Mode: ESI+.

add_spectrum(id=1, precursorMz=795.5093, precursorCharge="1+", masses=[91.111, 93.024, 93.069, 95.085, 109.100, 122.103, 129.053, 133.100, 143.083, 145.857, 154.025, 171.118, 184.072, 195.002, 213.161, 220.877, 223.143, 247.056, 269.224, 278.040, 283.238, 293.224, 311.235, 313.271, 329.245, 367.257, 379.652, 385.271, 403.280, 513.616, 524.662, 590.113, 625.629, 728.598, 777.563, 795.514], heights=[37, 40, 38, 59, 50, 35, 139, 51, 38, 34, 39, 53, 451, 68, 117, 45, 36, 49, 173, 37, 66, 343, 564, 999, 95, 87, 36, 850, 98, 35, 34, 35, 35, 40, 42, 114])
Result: Low-mass fragments fit 133.100 C10H13+, 129.053 C6H9O3+, 109.100 C8H13+, 95.085 C7H11+. No formula scored well. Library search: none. tR 39.2 min.

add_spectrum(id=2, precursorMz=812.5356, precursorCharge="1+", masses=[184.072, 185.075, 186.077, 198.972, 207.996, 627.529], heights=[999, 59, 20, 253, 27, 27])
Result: Ion C44H79NO10P+, likely [M+H]+ of C44H78NO10P; structure open. Likely class: Glycerophospholipids. Confidence 0.97. tR 39.1 min.
Annotated peaks: 184.072: C5H15NO4P+

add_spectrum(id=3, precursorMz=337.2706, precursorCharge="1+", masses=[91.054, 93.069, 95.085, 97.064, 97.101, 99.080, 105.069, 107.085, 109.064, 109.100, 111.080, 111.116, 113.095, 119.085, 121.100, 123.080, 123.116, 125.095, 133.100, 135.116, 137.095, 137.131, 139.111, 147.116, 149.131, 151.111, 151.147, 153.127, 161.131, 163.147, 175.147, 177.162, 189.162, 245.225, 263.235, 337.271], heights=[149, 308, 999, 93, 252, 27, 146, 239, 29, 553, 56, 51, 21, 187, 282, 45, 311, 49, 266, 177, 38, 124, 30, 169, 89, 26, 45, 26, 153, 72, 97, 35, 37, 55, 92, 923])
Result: Likely the lipid MG 18:2 (C21H38O4, [M+H-H2O]+). Confidence 0.72. tR 39.9 min.
Annotated peaks: 337.271: C21H37O3+ (precursor); 263.235: C18H31O+; 245.225: C18H29+; 175.147: C13H19+; 163.147: C12H19+; 161.131: C12H17+; 151.147: C11H19+; 149.131: C11H17+; 147.116: C11H15+; 137.131: C10H17+; 135.116: C10H15+; 133.100: C10H13+; 125.095: C8H13O+; 123.116: C9H15+; 123.080: C8H11O+; 121.100: C9H13+; 119.085: C9H11+; 111.116: C8H15+; 111.080: C7H11O+; 109.100: C8H13+; 107.085: C8H11+; 105.069: C8H9+; 97.101: C7H13+; 97.064: C6H9O+; 95.085: C7H11+; 93.069: C7H9+; 91.054: C7H7+

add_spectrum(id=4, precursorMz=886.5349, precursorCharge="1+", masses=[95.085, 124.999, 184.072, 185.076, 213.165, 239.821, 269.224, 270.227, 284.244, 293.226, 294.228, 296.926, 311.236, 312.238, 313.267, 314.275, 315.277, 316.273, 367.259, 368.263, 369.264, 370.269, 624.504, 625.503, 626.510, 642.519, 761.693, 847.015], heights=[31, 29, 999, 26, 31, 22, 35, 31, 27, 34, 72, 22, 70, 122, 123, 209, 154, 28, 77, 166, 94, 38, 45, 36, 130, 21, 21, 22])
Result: Ion C46H81NO13P+, likely [M+H]+ of C46H80NO13P; structure open. Confidence 0.71. tR 40.7 min.
Annotated peaks: 368.263: C17H38NO7+; 367.259: C18H40O5P+; 311.236: C22H31O+; 184.072: C5H15NO4P+

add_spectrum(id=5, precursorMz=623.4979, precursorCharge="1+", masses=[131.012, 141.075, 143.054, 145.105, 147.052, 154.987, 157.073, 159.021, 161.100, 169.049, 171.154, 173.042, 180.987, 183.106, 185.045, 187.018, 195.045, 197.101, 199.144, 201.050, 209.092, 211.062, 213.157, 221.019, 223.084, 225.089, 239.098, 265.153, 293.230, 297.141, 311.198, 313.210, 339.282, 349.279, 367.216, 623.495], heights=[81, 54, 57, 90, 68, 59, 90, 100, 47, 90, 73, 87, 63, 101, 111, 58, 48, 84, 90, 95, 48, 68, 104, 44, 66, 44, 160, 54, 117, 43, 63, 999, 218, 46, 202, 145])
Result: Ion formula C41H67O4+; adduct and structure open. A better scan would help confirm this. Some main peaks are unassigned, so the spectrum may be mixed. tR 40.1 min.

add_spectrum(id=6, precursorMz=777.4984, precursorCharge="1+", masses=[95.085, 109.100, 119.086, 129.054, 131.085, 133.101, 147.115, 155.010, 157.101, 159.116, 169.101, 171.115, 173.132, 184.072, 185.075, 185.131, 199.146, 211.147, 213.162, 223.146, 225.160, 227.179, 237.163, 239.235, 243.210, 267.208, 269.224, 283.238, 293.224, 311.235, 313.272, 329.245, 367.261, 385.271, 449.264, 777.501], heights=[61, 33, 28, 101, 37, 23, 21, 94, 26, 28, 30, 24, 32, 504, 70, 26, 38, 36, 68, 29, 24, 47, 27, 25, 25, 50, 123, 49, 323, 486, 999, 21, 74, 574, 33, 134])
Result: Low-mass fragments fit 129.054 C6H9O3+, 95.085 C7H11+. No formula scored well. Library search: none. tR 39.2 min.

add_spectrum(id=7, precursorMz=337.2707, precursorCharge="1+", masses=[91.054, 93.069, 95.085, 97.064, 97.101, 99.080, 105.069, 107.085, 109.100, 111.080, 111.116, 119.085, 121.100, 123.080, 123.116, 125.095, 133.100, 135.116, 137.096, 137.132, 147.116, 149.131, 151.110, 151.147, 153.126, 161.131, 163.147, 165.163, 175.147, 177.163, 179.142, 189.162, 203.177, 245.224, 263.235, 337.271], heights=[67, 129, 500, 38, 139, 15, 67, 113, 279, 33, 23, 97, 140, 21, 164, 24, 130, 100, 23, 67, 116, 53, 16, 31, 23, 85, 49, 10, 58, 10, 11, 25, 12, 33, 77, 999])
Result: Likely the lipid MG 18:2 (C21H38O4, [M+H-H2O]+). Confidence 0.72. tR 40.9 min.
Annotated peaks: 337.271: C21H37O3+ (precursor); 263.235: C18H31O+; 245.224: C18H29+; 189.162: C14H21+; 175.147: C13H19+; 163.147: C12H19+; 161.131: C12H17+; 153.126: C10H17O+; 151.147: C11H19+; 149.131: C11H17+; 147.116: C11H15+; 137.132: C10H17+; 137.096: C9H13O+; 135.116: C10H15+; 133.100: C10H13+; 125.095: C8H13O+; 123.116: C9H15+; 123.080: C8H11O+; 121.100: C9H13+; 119.085: C9H11+; 111.116: C8H15+; 111.080: C7H11O+; 109.100: C8H13+; 107.085: C8H11+; 105.069: C8H9+; 97.101: C7H13+; 97.064: C6H9O+; 95.085: C7H11+; 93.069: C7H9+; 91.054: C7H7+

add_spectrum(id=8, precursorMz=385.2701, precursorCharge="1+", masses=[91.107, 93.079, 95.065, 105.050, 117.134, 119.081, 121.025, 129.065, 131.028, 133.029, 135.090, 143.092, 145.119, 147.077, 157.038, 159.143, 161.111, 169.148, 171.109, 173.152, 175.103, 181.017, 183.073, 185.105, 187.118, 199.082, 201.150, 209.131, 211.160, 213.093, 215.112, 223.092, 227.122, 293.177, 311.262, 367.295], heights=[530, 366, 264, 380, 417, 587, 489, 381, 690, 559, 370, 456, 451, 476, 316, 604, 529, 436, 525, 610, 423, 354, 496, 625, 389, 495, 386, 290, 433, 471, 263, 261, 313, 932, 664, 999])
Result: Tentative composition C25H37O3+. Some main peaks are unassigned, so the spectrum may be mixed. tR 39.2 min.

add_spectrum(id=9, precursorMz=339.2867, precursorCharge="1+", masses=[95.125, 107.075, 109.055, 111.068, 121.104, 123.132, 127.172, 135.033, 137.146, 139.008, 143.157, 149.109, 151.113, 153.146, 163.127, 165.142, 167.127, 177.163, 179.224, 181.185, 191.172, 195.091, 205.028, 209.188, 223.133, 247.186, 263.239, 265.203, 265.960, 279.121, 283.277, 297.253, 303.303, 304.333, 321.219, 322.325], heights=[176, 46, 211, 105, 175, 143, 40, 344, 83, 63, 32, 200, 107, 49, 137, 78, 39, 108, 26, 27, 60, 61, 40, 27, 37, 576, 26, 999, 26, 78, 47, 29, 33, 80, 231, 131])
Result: Ion formula C21H39O3+; adduct and structure open. A better scan would help confirm this. Some main peaks are unassigned, so the spectrum may be mixed. tR 40.8 min.

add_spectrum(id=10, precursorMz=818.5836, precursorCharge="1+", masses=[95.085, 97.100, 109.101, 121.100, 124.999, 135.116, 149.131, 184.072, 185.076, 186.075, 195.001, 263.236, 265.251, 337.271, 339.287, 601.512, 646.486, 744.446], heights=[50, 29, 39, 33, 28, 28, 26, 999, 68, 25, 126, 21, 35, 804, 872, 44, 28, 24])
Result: Likely the lipid PS 38:1 (C44H84NO10P, [M+H]+). Confidence 0.90. tR 40.4 min.
Annotated peaks: 339.287: C21H39O3+; 337.271: C21H37O3+; 184.072: C5H15NO4P+; 95.085: C7H11+

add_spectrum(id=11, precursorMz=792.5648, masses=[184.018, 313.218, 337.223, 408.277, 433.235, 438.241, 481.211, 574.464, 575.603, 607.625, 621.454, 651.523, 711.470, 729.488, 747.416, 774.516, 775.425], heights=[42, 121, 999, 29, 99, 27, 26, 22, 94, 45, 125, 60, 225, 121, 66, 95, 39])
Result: Tentative composition C42H83NO10P+. A better scan would help confirm this. Confidence 0.56. tR 40.6 min.
Annotated peaks: 337.223: C19H31NO4+•

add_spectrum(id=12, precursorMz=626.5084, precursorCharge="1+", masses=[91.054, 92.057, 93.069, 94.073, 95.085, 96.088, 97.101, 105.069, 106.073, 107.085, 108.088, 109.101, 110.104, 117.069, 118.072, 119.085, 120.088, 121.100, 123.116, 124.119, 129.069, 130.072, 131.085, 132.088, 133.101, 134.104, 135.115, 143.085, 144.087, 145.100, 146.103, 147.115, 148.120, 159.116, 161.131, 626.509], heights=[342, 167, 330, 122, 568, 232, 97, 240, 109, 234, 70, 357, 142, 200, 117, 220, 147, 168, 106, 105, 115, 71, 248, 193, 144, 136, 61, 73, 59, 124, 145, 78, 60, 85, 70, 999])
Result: Low-mass fragments fit 161.131 C12H17+, 147.115 C11H15+, 145.100 C11H13+, 143.085 C11H11+, 133.101 C10H13+, 131.085 C10H11+, 129.069 C10H9+, 123.116 C9H15+, 121.100 C9H13+, 119.085 C9H11+, 117.069 C9H9+, 109.101 C8H13+, 107.085 C8H11+, 105.069 C8H9+, 97.101 C7H13+, 95.085 C7H11+, 93.069 C7H9+, 91.054 C7H7+. Possible markers: 91.054 (benzyl or tropylium). No formula scored well. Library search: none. tR 40.6 min.

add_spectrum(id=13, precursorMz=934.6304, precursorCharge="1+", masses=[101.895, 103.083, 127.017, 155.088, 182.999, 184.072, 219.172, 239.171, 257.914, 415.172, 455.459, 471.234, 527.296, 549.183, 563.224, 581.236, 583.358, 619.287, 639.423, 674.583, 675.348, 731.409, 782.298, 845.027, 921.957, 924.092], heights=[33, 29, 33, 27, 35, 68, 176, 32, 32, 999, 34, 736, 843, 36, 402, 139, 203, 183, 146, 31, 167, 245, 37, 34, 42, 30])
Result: [M+NH4]+ of C56H84O10; best candidate, uncertain: CC(C)(C)c1cc(CCC(=O)OCC(CO)(COC(=O)CCc2cc(C(C)(C)C)c(O)c(C(C)(C)C)c2)COC(=O)CCc2cc(C(C)(C)C)c(O)c(C(C)(C)C)c2)cc(C(C)(C)C)c1O. Confidence 0.69. tR 39.4 min.
Ranked candidates for C56H84O10 [M+NH4]+: 0.69 CC(C)(C)c1cc(CCC(=O)OCC(CO)(COC(=O)CCc2cc(C(C)(C)C)c(O)c(C(C)(C)C)c2)COC(=O)CCc2cc(C(C)(C)C)c(O)c(C(C)(C)C)c2)cc(C(C)(C)C)c1O; 0.31 other
Annotated peaks: 639.423: C39H59O7+; 583.358: C35H51O7+; 581.236: C32H37O10+; 527.296: C31H43O7+; 471.234: C27H35O7+; 415.172: C23H27O7+; 219.172: C15H23O+

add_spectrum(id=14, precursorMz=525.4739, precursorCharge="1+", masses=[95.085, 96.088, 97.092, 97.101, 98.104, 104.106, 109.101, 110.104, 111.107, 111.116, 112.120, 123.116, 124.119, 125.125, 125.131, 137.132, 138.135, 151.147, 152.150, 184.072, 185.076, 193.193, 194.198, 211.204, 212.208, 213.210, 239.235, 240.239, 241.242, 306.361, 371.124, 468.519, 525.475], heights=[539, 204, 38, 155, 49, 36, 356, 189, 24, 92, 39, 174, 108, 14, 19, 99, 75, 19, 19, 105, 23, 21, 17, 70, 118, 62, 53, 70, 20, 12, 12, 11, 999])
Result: Low-mass fragments fit 137.132 C10H17+, 123.116 C9H15+, 111.116 C8H15+, 109.101 C8H13+, 104.106 C5H14NO+, 97.101 C7H13+, 95.085 C7H11+. No formula scored well. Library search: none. tR 40.1 min.

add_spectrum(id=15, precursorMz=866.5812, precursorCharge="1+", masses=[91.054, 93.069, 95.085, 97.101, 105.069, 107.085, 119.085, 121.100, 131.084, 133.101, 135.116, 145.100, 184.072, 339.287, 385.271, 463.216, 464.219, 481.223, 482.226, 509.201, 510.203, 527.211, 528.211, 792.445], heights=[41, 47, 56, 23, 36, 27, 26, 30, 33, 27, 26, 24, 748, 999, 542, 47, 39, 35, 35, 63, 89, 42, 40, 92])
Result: Ion C48H85NO10P+, likely [M+H]+ of C48H84NO10P; structure open. Likely class: Glycerophospholipids. Confidence 0.86. tR 39.5 min.
Annotated peaks: 385.271: C25H37O3+; 339.287: C21H39O3+; 184.072: C5H15NO4P+; 95.085: C7H11+; 93.069: C7H9+; 91.054: C7H7+

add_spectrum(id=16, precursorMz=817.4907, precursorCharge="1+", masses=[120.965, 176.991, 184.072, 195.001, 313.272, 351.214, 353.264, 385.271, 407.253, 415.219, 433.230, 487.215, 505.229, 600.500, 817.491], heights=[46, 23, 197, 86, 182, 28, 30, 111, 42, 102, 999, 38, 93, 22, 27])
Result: Tentative composition C44H75NaO10P+. tR 39.4 min.
Annotated peaks: 817.491: C44H75NaO10P+ (precursor); 505.229: C25H39NaO7P+; 433.230: C19H39NaO7P+; 415.219: C19H37NaO6P+; 385.271: C25H37O3+; 313.272: C19H37O3+; 195.001: C3H9NaO6P+; 184.072: C9H12O4+•

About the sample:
Species: Mus musculus
Preparation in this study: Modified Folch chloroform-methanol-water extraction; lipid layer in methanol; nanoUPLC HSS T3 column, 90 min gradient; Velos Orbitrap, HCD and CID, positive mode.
Material: lung
Method: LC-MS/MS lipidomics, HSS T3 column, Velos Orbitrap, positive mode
Strain: C57BL/6J
Dataset: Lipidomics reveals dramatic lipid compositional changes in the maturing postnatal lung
Tags: lipidomics, metabolomics, lung, development, proteomics
Repository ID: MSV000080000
